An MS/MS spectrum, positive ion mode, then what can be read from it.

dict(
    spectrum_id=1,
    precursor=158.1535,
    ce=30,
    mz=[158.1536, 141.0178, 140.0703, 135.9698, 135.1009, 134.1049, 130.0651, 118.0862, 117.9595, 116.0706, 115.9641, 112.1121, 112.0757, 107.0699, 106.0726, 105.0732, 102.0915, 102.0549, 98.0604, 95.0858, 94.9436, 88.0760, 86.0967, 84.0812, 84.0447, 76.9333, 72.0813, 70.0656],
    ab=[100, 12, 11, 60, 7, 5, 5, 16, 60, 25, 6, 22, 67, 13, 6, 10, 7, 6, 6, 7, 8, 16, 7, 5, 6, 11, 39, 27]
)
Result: C9H20NO+; most likely C9H19NO as [M+H]+. No structure assigned. It comes off at 757 s.

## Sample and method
Sample origin: Mus musculus
Instrument: Thermo Q Exactive Orbitrap
Time: day 21 after surgery
Method: positive mode
Treatment: unilateral ischemia-reperfusion (UIR)
Strain: C57BL/6
Material: kidney
This injection: fg-4592(10 mg/kg): 10
Data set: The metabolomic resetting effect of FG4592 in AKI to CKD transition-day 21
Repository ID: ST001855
